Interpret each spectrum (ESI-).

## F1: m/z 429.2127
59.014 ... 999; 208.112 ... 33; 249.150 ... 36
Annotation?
C21H33O9-; most likely C21H34O9 as [M-H]-. No structure assigned. CE 27.5.
Fragment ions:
59.014 C2H3O2-

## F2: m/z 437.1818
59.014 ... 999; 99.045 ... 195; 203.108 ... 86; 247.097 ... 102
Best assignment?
Ion formula probably C22H29O9-. CE 27.5.
Fragment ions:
247.097 C14H15O4-
203.108 C13H15O2-
99.045 C5H7O2-
59.014 C2H3O2-

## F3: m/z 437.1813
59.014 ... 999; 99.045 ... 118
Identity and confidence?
Ion formula probably C22H29O9-. CE 27.5.
Fragment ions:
99.045 C5H7O2-
59.014 C2H3O2-

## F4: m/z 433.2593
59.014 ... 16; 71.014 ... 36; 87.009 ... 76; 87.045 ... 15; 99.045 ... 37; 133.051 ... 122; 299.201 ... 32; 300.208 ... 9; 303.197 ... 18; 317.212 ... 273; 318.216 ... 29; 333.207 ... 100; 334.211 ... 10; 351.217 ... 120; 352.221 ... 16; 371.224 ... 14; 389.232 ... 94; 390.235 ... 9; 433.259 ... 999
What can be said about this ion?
The ion is C25H37O6-. CE 27.5.

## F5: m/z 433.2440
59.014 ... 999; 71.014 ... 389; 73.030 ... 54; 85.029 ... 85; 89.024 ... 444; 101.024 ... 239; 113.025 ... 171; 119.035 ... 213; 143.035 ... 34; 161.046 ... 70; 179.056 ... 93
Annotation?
C21H37O9-; most likely C21H38O9 as [M-H]-. No structure assigned. CE 27.5.
Fragment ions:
179.056 C6H11O6-
161.046 C6H9O5-
119.035 C4H7O4-
113.025 C5H5O3-
101.024 C4H5O3-
89.024 C3H5O3-
85.029 C4H5O2-
73.030 C3H5O2-
71.014 C3H3O2-
59.014 C2H3O2-

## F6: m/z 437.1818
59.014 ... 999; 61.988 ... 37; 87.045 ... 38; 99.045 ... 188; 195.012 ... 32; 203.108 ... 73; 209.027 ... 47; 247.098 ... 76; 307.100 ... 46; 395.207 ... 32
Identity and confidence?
Ion formula probably C22H29O9-. CE 27.5.
Fragment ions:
247.098 C14H15O4-
203.108 C13H15O2-
99.045 C5H7O2-
59.014 C2H3O2-

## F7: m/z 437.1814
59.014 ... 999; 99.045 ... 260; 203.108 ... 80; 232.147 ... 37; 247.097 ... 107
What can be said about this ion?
Ion formula probably C22H29O9-. CE 27.5.
Fragment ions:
203.108 C13H15O2-
99.045 C5H7O2-
59.014 C2H3O2-

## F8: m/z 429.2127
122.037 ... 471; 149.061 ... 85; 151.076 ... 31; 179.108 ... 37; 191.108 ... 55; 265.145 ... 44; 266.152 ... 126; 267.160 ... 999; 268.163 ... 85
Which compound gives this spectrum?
C21H33O9-; most likely C21H34O9 as [M-H]-. No structure assigned. CE 27.5.

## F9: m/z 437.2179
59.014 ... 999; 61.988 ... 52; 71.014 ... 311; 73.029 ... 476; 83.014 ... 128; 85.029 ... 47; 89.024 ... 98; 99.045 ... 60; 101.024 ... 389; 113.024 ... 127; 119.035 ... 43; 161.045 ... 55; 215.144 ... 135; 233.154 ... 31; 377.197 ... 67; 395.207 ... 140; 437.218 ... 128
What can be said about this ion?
Ion formula probably C23H33O8-. CE 27.5.
Fragment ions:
437.218 precursor
377.197 C21H29O6-
215.144 C15H19O-
161.045 C6H9O5-
119.035 C4H7O4-
113.024 C5H5O3-
101.024 C4H5O3-
99.045 C5H7O2-
89.024 C3H5O3-
85.029 C4H5O2-
83.014 C4H3O2-
73.029 C3H5O2-
71.014 C3H3O2-
59.014 C2H3O2-

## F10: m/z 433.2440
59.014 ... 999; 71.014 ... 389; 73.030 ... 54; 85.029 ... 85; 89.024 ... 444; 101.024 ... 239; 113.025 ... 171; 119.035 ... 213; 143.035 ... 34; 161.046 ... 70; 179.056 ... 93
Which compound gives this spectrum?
C21H37O9-; most likely C21H38O9 as [M-H]-. No structure assigned. CE 27.5.
Fragment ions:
179.056 C6H11O6-
161.046 C6H9O5-
119.035 C4H7O4-
113.025 C5H5O3-
101.024 C4H5O3-
89.024 C3H5O3-
85.029 C4H5O2-
73.030 C3H5O2-
71.014 C3H3O2-
59.014 C2H3O2-

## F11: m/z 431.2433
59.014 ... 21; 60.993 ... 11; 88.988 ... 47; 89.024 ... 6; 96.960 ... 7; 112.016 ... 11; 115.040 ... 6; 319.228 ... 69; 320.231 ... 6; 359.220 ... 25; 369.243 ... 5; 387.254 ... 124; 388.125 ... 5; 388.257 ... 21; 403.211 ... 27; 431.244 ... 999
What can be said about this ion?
Neutral losses: CO2 to 387.254. Small ions: 59.014 C2H3O2-. Formula: undetermined. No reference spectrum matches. CE 27.5.

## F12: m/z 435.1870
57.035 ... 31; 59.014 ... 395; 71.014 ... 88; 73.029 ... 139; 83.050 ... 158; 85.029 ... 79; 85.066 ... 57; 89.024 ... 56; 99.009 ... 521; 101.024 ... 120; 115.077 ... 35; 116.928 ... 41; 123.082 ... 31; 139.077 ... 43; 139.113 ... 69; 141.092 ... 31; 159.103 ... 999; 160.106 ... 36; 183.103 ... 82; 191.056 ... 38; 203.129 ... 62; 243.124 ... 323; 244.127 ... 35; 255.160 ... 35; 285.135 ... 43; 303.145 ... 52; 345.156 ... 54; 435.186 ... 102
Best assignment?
C19H31O11-; most likely C19H32O11 as [M-H]-. No structure assigned. CE 27.5.
Fragment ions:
435.186 precursor
345.156 C16H25O8-
285.135 C14H21O6-
243.124 C12H19O5-
203.129 C10H19O4-
183.103 C10H15O3-
159.103 C8H15O3-
139.113 C9H15O-
139.077 C8H11O2-
101.024 C4H5O3-
99.009 C4H3O3-
89.024 C3H5O3-
85.066 C5H9O-
85.029 C4H5O2-
83.050 C5H7O-
73.029 C3H5O2-
71.014 C3H3O2-
59.014 C2H3O2-

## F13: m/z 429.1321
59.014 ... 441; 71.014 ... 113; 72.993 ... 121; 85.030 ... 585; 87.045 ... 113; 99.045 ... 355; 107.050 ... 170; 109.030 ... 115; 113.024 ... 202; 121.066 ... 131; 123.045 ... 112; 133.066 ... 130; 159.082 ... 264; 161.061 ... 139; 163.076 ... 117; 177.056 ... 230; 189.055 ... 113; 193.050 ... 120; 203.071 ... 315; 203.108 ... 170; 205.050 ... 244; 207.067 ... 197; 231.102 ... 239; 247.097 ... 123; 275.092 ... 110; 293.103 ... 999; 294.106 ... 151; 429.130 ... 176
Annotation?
Ion formula probably C20H26ClO8-. CE 27.5.
Fragment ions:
429.130 precursor
293.103 C15H17O6-
275.092 C15H15O5-
207.067 C11H11O4-
205.050 C11H9O4-
203.108 C13H15O2-
203.071 C12H11O3-
193.050 C10H9O4-
189.055 C11H9O3-
177.056 C10H9O3-
163.076 C10H11O2-
161.061 C10H9O2-
159.082 C11H11O-
133.066 C9H9O-
123.045 C7H7O2-
121.066 C8H9O-
113.024 C5H5O3-
109.030 C6H5O2-
107.050 C7H7O-
99.045 C5H7O2-
87.045 C4H7O2-
85.030 C4H5O2-
72.993 C2HO3-
71.014 C3H3O2-
59.014 C2H3O2-

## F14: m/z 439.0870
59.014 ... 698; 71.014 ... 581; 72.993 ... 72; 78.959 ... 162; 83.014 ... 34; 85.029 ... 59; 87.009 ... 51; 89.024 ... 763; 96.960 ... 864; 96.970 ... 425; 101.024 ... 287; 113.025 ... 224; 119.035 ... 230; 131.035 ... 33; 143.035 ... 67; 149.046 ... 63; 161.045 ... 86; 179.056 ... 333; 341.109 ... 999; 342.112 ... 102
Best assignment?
Small ions: 143.035 C6H7O4-, 113.025 C5H5O3-, 101.024 C4H5O3-, 89.024 C3H5O3-, 87.009 C3H3O3-, 85.029 C4H5O2-, 72.993 C2HO3-, 71.014 C3H3O2-, 59.014 C2H3O2-. Possible markers: 113.025 (hexuronic acid or hexose fragment), 89.024 (lactate). Formula: undetermined. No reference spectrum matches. CE 27.5.

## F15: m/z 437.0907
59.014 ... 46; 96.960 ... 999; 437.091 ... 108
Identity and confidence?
C20H21O9S-; most likely C20H22O9S as [M-H]-. No structure assigned. CE 27.5.
Fragment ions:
437.091 precursor
96.960 HO4S-
59.014 C2H3O2-
Possible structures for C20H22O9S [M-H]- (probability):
11% COc1cc(C2Oc3c(OC)cc(C=CCO)cc3C2COS(=O)(=O)O)ccc1O (in silico)
3% COc1cc2ccc1Oc1cc(ccc1O)C(O)CC(=O)CCCC2OS(=O)(=O)O
3% COc1cc(C2Oc3c(OC)cc(C4(O)CC4)cc3C2COS(=O)(=O)O)ccc1O (in silico)
83% not listed

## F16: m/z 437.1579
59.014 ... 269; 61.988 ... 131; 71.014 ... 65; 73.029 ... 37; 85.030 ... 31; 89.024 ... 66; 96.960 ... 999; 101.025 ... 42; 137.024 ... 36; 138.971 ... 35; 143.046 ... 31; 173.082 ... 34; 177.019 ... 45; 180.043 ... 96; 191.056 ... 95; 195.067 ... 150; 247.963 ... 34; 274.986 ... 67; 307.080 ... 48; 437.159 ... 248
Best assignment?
Small ions: 89.024 C3H5O3-, 71.014 C3H3O2-, 59.014 C2H3O2-. Tentative formulas, best first: C21H29N2O4S2- (score 0.46, explains 77%). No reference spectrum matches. CE 27.5.

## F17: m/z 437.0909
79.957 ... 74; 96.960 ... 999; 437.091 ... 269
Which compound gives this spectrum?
C20H21O9S-; most likely C20H22O9S as [M-H]-. No structure assigned. CE 27.5.
Fragment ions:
437.091 precursor
96.960 HO4S-
Possible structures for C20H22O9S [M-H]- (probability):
11% COc1cc(C2Oc3c(OC)cc(C=CCO)cc3C2COS(=O)(=O)O)ccc1O (in silico)
3% COc1cc2ccc1Oc1cc(ccc1O)C(O)CC(=O)CCCC2OS(=O)(=O)O
3% COc1cc(C2Oc3c(OC)cc(C4(O)CC4)cc3C2COS(=O)(=O)O)ccc1O (in silico)
83% not listed

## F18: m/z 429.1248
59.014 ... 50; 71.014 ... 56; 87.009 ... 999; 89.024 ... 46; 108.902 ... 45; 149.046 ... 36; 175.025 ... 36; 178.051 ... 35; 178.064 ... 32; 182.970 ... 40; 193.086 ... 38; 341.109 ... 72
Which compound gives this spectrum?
C15H25O14-; most likely C15H26O14 as [M-H]-. No structure assigned. CE 27.5.
Fragment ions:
89.024 C3H5O3-
87.009 C3H3O3-
71.014 C3H3O2-
59.014 C2H3O2-

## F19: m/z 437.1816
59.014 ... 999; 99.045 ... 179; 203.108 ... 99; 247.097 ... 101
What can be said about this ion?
Ion formula probably C22H29O9-. CE 27.5.
Fragment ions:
247.097 C14H15O4-
203.108 C13H15O2-
99.045 C5H7O2-
59.014 C2H3O2-

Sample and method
Species named by the depositors: Helianthus annuus
Mass spectrometer: Q Exactive
Data set: Reference metabolome of Helianthus annuus, several tissues, redundant spectra removed
